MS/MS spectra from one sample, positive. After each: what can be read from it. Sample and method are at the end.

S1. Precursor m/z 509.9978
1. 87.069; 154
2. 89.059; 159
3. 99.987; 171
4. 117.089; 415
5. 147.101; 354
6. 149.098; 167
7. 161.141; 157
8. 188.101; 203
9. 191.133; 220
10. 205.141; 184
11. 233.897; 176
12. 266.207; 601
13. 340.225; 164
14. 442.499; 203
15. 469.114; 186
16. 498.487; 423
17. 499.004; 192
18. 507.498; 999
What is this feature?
Fragments with one fitting formula: 161.141 C6H17N4O+, 89.059 C4H9O2+. Commonly read as 89.059 (polyethylene glycol unit), though other structures fit. It comes off at 5.3 min.

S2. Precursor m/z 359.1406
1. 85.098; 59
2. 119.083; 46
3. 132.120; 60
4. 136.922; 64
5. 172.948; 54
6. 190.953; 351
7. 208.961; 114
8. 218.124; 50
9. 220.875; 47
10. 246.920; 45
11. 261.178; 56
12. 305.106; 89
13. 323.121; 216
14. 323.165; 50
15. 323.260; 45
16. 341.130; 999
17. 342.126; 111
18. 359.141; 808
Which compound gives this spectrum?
Precursor loses H2O to 341.130, 2 H2O to 323.121. It comes off at 5.4 min.

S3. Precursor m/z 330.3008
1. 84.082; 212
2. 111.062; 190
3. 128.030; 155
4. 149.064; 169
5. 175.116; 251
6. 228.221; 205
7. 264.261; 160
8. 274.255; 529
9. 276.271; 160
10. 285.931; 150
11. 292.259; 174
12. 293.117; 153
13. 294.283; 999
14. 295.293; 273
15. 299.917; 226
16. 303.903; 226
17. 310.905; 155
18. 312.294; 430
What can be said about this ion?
Best ion formula, uncertain: C19H40NO3+. It comes off at 5.0 min.

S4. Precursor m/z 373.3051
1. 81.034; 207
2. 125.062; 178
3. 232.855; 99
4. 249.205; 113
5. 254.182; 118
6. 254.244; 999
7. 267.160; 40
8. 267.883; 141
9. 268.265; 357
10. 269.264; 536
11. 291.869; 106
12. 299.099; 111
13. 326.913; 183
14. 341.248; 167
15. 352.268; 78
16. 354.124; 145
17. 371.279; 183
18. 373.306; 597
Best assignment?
Best ion formula, uncertain: C20H41N2O4+. A better scan would help confirm this. It comes off at 5.2 min.

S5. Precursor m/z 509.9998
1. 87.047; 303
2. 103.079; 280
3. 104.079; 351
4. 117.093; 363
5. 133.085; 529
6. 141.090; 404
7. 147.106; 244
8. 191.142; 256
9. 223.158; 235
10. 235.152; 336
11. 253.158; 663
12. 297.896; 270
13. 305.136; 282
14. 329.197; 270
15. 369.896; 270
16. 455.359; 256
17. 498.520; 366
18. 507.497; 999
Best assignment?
Fragments with one fitting formula: 117.093 C6H13O2+. It comes off at 5.4 min.

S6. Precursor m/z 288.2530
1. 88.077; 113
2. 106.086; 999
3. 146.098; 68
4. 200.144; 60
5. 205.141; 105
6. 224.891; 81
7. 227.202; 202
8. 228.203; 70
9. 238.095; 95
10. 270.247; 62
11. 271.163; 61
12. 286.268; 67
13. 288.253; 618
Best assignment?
[M+H]+ of C16H33NO3; a weak lead is Lauryl diethanolamide, CCCCCCCCCCCC(=O)N(CCO)CCO or something close to it. Likely class: Fatty Acyls. A better scan would help confirm this. Estimated probability 0.56. It comes off at 5.2 min.
Peak assignments: 288.253 = C16H34NO3+ precursor; 227.202 = C14H27O2+; 106.086 = C4H12NO2+; 88.077 = C4H10NO+
Possible structures for C16H33NO3 [M+H]+ (probability): Lauryl diethanolamide, CCCCCCCCCCCC(=O)N(CCO)CCO: 0.31; something else: 0.69

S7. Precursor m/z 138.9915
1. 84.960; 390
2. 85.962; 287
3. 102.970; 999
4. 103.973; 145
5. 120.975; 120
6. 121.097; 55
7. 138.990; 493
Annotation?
Likely inorganic or metal-containing ion. A better scan would help confirm this. Estimated probability 0.77. It comes off at 5.4 min.

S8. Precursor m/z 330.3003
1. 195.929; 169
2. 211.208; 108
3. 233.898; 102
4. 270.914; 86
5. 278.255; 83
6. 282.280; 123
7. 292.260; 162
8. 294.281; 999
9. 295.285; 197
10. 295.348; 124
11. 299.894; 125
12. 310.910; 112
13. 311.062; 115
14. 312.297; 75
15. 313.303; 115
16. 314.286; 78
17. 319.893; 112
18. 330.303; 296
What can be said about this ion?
Best ion formula, uncertain: C19H40NO3+. It comes off at 5.0 min.

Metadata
Species: Homo sapiens
MS platform: maXis
Study design: Skin swabs from healthy women were analysed by LC-MS/MS to study chemical changes on facial skin relevant to a beauty product. Samples come from several skin sites (A and B series, sites 01-03) across panelists and plates, with blanks and a reference personal care product.
Clinical group: healthy
Extract: ethanol-water 1:1
Method: C18 reverse phase, ESI positive, maXis
Material: facial skin swab
Dataset: Shiseido skin samples
